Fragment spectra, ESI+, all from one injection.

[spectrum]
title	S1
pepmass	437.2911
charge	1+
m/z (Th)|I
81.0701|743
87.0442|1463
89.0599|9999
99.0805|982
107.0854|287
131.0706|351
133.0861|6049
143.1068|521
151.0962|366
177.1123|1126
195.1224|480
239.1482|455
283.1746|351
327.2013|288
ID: Fragments with one fitting formula: 143.1068 C8H15O2+, 133.0861 C6H13O3+, 99.0805 C6H11O+, 89.0599 C4H9O2+, 87.0442 C4H7O2+, 81.0701 C6H9+. Often a marker: 133.0861 (polyethylene glycol unit), 89.0599 (polyethylene glycol unit); isomers are possible. Formula candidates: C25H41O6+ (score 0.36, explains 84%). It comes off at 353 s.

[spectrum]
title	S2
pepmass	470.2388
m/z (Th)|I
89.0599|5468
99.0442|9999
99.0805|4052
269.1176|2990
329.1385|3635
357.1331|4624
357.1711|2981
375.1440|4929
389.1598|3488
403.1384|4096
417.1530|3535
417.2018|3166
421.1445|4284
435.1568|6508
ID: Likely formula C23H32O9 ([M+NH4]+, ion C23H36NO9+). It comes off at 370 s.

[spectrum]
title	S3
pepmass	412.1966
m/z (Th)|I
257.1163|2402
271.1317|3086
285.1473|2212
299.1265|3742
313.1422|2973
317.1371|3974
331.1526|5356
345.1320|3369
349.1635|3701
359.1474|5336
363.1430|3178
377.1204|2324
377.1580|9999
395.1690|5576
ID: Composition C20H30NO8+; not identified further. This scan alone may not settle the call. It comes off at 344 s.

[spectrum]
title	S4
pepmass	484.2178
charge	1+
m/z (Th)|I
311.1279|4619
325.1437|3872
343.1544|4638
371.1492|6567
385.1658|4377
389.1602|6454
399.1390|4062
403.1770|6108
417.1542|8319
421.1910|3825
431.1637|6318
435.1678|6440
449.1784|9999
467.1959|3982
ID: Likely formula C23H30O10 ([M+NH4]+, ion C23H34NO10+). Estimated probability 0.97. It comes off at 374 s.
Peaks:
- 417.1542 C22H25O8+ loss of CH9NO2
- 389.1602 C21H25O7+ loss of C2H9NO3
- 385.1658 C22H25O6+ loss of CH9NO4
- 371.1492 C21H23O6+
- 343.1544 C20H23O5+
- 325.1437 C20H21O4+

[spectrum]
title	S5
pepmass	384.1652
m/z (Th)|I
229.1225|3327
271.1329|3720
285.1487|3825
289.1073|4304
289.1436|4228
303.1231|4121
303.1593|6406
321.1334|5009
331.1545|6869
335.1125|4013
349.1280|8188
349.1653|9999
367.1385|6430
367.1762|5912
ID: Likely formula C18H22O8 ([M+NH4]+, ion C18H26NO8+). Estimated probability 0.99. It comes off at 342 s.
Peaks:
- 367.1385 C18H23O8+ loss of NH3
- 349.1280 C18H21O7+ loss of H2O + NH3
- 335.1125 C17H19O7+ loss of CH7NO
- 321.1334 C17H21O6+ loss of CH5NO2
- 303.1231 C17H19O5+ loss of CH7NO3
- 289.1436 C17H21O4+ loss of CH5NO4
- 289.1073 C16H17O5+ loss of C2H9NO3
- 271.1329 C17H19O3+
- 229.1225 C15H17O2+

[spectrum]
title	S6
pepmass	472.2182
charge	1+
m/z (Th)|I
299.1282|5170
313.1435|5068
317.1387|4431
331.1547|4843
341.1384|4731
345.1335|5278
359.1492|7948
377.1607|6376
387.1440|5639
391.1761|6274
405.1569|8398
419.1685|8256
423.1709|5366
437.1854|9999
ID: Composition C22H34NO10+; not identified further. Estimated probability 0.97. It comes off at 366 s.
Peaks:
- 391.1761 C21H27O7+ loss of CH7NO3
- 387.1440 C21H23O7+ loss of CH11NO3
- 377.1607 C20H25O7+ loss of C2H9NO3
- 359.1492 C20H23O6+
- 345.1335 C19H21O6+
- 341.1384 C20H21O5+
- 331.1547 C19H23O5+
- 313.1435 C19H21O4+

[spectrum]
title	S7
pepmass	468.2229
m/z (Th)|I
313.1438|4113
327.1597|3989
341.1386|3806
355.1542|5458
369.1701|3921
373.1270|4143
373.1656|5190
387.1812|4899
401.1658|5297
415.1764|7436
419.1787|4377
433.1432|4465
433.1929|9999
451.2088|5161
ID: Composition C23H34NO9+; not identified further. It comes off at 368 s.

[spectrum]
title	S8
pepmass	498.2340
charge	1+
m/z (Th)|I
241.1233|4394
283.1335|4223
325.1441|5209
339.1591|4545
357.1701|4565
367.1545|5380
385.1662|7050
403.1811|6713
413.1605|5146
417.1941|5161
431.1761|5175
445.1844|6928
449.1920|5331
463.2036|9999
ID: Likely formula C24H32O10 ([M+NH4]+, ion C24H36NO10+). Estimated probability 0.95. It comes off at 382 s.
Peaks:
- 413.1605 C23H25O7+ loss of CH11NO3
- 385.1662 C22H25O6+
- 367.1545 C22H23O5+
- 357.1701 C21H25O5+
- 339.1591 C21H23O4+
- 241.1233 C16H17O2+

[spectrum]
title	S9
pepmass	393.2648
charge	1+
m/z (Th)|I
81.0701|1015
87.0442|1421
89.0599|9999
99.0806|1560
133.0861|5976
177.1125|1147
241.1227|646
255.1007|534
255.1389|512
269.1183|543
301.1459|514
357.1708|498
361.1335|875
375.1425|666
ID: Best ion formula, uncertain: C23H37O5+. Estimated probability 0.70. It comes off at 339 s.
Peaks:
- 99.0806 C6H11O+
- 87.0442 C4H7O2+
- 81.0701 C6H9+

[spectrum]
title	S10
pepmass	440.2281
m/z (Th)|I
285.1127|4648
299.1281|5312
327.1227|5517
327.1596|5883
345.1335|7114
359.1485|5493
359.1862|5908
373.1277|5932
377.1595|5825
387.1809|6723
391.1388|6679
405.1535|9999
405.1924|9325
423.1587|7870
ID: Likely formula C22H30O8 ([M+NH4]+, ion C22H34NO8+). Estimated probability 0.91. It comes off at 378 s.
Peaks:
- 405.1924 C22H29O7+ loss of H2O + NH3
- 387.1809 C22H27O6+ loss of 2 H2O + NH3
- 377.1595 C20H25O7+ loss of C2H9NO
- 359.1862 C21H27O5+ loss of CH7NO3
- 359.1485 C20H23O6+ loss of C2H11NO2
- 345.1335 C19H21O6+ loss of C3H13NO2
- 327.1596 C20H23O4+
- 327.1227 C19H19O5+

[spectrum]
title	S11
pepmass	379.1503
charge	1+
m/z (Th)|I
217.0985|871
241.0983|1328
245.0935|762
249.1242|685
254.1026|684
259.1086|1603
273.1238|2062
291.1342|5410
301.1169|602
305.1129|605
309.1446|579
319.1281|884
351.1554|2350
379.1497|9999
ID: Best ion formula, uncertain: C18H23N2O7+. Estimated probability 0.89. It comes off at 349 s.
Peaks:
- 379.1497 precursor
- 351.1554 C17H23N2O6+ loss of CO
- 309.1446 C15H21N2O5+ loss of C3H2O2
- 305.1129 C15H17N2O5+ loss of C3H6O2
- 301.1169 C13H19NO7+•
- 291.1342 C15H19N2O4+ loss of C3H4O3
- 273.1238 C15H17N2O3+
- 259.1086 C14H15N2O3+
- 254.1026 C12H16NO5+
- 249.1242 C13H17N2O3+
- 241.0983 C14H13N2O2+

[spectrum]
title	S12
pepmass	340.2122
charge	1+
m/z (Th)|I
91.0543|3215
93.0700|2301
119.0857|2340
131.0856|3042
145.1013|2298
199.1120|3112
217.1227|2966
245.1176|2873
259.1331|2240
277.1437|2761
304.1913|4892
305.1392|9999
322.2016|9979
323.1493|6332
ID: Composition C18H30NO5+; not identified further. Estimated probability 0.99. It comes off at 366 s.
Peaks:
- 322.2016 C18H28NO4+ loss of H2O
- 304.1913 C18H26NO3+ loss of 2 H2O
- 277.1437 C16H21O4+ loss of C2H9NO
- 259.1331 C16H19O3+ loss of C2H11NO2
- 245.1176 C15H17O3+ loss of C3H13NO2
- 145.1013 C11H13+
- 131.0856 C10H11+
- 119.0857 C9H11+
- 93.0700 C7H9+
- 91.0543 C7H7+

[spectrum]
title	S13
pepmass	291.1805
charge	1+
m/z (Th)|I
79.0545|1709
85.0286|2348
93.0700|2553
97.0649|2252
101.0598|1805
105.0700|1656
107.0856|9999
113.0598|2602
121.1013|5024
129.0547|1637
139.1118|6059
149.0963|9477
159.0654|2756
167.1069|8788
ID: Likely formula C14H26O6 ([M+H]+, ion C14H27O6+). Estimated probability 0.88. It comes off at 334 s.
Peaks:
- 159.0654 C7H11O4+
- 149.0963 C10H13O+
- 139.1118 C9H15O+
- 129.0547 C6H9O3+
- 121.1013 C9H13+
- 113.0598 C6H9O2+
- 107.0856 C8H11+
- 105.0700 C8H9+
- 101.0598 C5H9O2+
- 97.0649 C6H9O+
- 93.0700 C7H9+
- 85.0286 C4H5O2+
- 79.0545 C6H7+

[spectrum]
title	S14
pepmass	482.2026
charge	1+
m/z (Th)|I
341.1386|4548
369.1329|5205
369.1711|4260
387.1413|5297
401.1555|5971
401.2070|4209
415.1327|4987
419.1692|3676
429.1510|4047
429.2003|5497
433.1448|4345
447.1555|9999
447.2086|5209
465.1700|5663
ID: Composition C23H32NO10+; not identified further. Estimated probability 0.94. It comes off at 355 s.
Peaks:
- 429.2003 C20H31NO9+•
- 419.1692 C22H27O8+ loss of CH5NO2
- 369.1711 C22H25O5+
- 369.1329 C21H21O6+
- 341.1386 C20H21O5+

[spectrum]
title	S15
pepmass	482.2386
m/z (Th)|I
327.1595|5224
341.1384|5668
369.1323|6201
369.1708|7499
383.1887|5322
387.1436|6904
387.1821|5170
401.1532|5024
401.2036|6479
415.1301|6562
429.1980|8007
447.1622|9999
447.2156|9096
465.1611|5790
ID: Composition C24H36NO9+; not identified further. It comes off at 383 s.

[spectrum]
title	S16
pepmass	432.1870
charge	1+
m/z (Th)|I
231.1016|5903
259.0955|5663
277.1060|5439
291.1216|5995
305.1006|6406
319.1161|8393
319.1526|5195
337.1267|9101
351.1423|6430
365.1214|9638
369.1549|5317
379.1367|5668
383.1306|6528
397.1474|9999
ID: Best ion formula, uncertain: C19H30NO10+. This ion alone may not settle the call. It comes off at 342 s.

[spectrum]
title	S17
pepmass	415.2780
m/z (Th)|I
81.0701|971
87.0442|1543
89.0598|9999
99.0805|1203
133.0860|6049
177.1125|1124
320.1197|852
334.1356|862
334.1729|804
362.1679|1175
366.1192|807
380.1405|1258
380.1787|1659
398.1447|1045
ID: Fragments with one fitting formula: 133.0860 C6H13O3+, 99.0805 C6H11O+, 89.0598 C4H9O2+, 87.0442 C4H7O2+, 81.0701 C6H9+. Often a marker: 133.0860 (polyethylene glycol unit), 89.0598 (polyethylene glycol unit); isomers are possible. It comes off at 348 s.

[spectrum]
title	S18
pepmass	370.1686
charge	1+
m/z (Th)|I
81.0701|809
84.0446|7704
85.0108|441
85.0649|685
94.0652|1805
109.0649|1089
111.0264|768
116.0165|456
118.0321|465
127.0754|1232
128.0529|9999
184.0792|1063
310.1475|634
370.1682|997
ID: Likely formula C18H27NO5S ([M+H]+, ion C18H28NO5S+). Estimated probability 0.83. It comes off at 351 s.
Peaks:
- 370.1682 precursor
- 310.1475 C16H24NO3S+ loss of C2H4O2
- 184.0792 C9H14NOS+
- 128.0529 C6H10NS+
- 127.0754 C7H11O2+
- 118.0321 C4H8NOS+
- 116.0165 C4H6NOS+
- 111.0264 C6H7S+
- 109.0649 C7H9O+
- 94.0652 C6H8N+
- 85.0649 C5H9O+
- 85.0108 C4H5S+
- 84.0446 C4H6NO+
- 81.0701 C6H9+

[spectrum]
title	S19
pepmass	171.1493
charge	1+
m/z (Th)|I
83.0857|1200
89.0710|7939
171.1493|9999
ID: Likely formula C9H18N2O ([M+H]+, ion C9H19N2O+). Estimated probability 0.93. It comes off at 329 s.
Structure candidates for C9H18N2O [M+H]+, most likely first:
- 2-amino-N-cyclohexylpropanamide, CC(N)C(=O)NC1CCCCC1: 8%
- 2-(methylamino)-N-(1-methylcyclopentyl)acetamide, CNCC(=O)NC1(C)CCCC1: 4%
- 1-Cyclohexyl-3-ethylurea, CCNC(=O)NC1CCCCC1: 4%
- none of these: 84%
Peaks:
- 171.1493 precursor
- 89.0710 C3H9N2O+ loss of C6H10
- 83.0857 C6H11+ loss of C3H8N2O

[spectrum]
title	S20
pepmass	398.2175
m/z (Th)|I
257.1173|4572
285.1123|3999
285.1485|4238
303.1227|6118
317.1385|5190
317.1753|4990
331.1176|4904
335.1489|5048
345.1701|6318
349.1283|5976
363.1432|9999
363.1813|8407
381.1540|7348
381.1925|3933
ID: Likely formula C20H28O7 ([M+NH4]+, ion C20H32NO7+). Estimated probability 0.97. It comes off at 376 s.
Peaks:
- 381.1925 C20H29O7+ loss of NH3
- 363.1813 C20H27O6+ loss of H2O + NH3
- 345.1701 C20H25O5+ loss of 2 H2O + NH3
- 335.1489 C18H23O6+ loss of C2H9NO
- 317.1753 C19H25O4+ loss of CH7NO3
- 317.1385 C18H21O5+ loss of C2H11NO2
- 303.1227 C17H19O5+ loss of C3H13NO2
- 285.1485 C18H21O3+
- 285.1123 C17H17O4+

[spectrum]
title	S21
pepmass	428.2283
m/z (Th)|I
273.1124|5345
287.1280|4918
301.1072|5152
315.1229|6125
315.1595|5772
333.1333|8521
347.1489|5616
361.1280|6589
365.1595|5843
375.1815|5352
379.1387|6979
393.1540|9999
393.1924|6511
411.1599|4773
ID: Likely formula C21H30O8 ([M+NH4]+, ion C21H34NO8+). Estimated probability 0.96. It comes off at 386 s.
Peaks:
- 393.1924 C21H29O7+ loss of H2O + NH3
- 375.1815 C21H27O6+ loss of 2 H2O + NH3
- 365.1595 C19H25O7+ loss of C2H9NO
- 347.1489 C19H23O6+ loss of C2H11NO2
- 333.1333 C18H21O6+ loss of C3H13NO2
- 315.1595 C19H23O4+
- 315.1229 C18H19O5+

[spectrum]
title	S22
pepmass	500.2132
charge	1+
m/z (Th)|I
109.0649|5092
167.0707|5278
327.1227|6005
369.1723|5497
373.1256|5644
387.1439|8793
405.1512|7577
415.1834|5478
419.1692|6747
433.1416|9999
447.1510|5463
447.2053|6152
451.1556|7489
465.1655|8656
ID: Composition C23H34NO11+; not identified further. It comes off at 375 s.

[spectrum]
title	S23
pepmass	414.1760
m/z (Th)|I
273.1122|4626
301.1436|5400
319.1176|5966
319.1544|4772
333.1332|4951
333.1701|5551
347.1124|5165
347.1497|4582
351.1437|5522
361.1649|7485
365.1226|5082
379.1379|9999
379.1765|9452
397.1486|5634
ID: Likely formula C19H24O9 ([M+NH4]+, ion C19H28NO9+). Estimated probability 1.00. It comes off at 344 s.
Peaks:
- 397.1486 C19H25O9+ loss of NH3
- 365.1226 C18H21O8+ loss of CH7NO
- 351.1437 C18H23O7+ loss of CH5NO2
- 347.1124 C18H19O7+ loss of CH9NO2
- 333.1332 C18H21O6+ loss of CH7NO3
- 319.1544 C18H23O5+ loss of CH5NO4
- 319.1176 C17H19O6+ loss of C2H9NO3
- 301.1436 C18H21O4+
- 273.1122 C16H17O4+

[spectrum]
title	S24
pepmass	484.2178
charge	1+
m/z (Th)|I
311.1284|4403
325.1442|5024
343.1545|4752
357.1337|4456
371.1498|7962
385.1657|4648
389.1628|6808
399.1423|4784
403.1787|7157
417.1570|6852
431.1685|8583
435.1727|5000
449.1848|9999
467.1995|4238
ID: Composition C23H34NO10+; not identified further. It comes off at 350 s.

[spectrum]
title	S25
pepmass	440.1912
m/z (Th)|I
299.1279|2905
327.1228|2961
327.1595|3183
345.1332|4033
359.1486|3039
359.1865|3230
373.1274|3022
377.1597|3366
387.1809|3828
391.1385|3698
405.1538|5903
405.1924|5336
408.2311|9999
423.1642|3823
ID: Likely formula C21H26O9 ([M+NH4]+, ion C21H30NO9+). Estimated probability 0.95. It comes off at 383 s.
Peaks:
- 423.1642 C21H27O9+ loss of NH3
- 405.1538 C21H25O8+ loss of H2O + NH3
- 391.1385 C20H23O8+ loss of CH7NO
- 377.1597 C20H25O7+ loss of CH5NO2
- 373.1274 C20H21O7+ loss of CH9NO2
- 359.1486 C20H23O6+ loss of CH7NO3
- 345.1332 C19H21O6+ loss of C2H9NO3
- 327.1595 C20H23O4+
- 327.1228 C19H19O5+
- 299.1279 C18H19O4+

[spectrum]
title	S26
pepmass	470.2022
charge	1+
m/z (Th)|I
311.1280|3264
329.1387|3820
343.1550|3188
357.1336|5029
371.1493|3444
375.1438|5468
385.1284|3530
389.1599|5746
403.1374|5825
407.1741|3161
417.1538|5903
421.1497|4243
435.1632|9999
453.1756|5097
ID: Likely formula C22H28O10 ([M+NH4]+, ion C22H32NO10+). Estimated probability 0.96. It comes off at 334 s.
Peaks:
- 453.1756 C22H29O10+ loss of NH3
- 421.1497 C21H25O9+ loss of CH7NO
- 417.1538 C22H25O8+ loss of 2 H2O + NH3
- 389.1599 C21H25O7+ loss of CH7NO3
- 385.1284 C21H21O7+ loss of CH11NO3
- 375.1438 C20H23O7+ loss of C2H9NO3
- 371.1493 C21H23O6+ loss of CH9NO4
- 357.1336 C20H21O6+
- 343.1550 C20H23O5+
- 329.1387 C19H21O5+
- 311.1280 C19H19O4+

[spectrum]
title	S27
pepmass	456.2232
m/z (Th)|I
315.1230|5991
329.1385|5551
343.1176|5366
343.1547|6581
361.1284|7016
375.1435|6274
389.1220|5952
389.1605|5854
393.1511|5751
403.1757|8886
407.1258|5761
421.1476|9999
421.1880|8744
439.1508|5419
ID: Likely formula C22H30O9 ([M+NH4]+, ion C22H34NO9+). It comes off at 348 s.

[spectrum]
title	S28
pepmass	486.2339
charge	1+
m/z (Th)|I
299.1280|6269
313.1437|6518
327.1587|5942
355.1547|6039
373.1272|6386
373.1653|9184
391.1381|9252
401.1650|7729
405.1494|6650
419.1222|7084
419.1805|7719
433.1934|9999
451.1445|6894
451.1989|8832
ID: Composition C23H36NO10+; not identified further. It comes off at 357 s.

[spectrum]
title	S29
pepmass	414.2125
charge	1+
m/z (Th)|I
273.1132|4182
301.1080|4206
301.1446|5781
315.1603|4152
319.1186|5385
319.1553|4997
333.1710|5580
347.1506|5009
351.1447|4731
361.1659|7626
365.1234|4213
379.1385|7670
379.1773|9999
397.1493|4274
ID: Composition C20H32NO8+; not identified further. Estimated probability 0.98. It comes off at 356 s.
Peaks:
- 361.1659 C20H25O6+ loss of 2 H2O + NH3
- 351.1447 C18H23O7+ loss of C2H9NO
- 333.1710 C19H25O5+ loss of CH7NO3
- 319.1553 C18H23O5+ loss of C2H9NO3
- 319.1186 C17H19O6+ loss of C3H13NO2
- 315.1603 C19H23O4+ loss of CH9NO4
- 301.1446 C18H21O4+
- 301.1080 C17H17O5+

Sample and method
Source given for the study: Ocean Environmental Samples
MS platform: Q Exactive
Method: Q Exactive
Title: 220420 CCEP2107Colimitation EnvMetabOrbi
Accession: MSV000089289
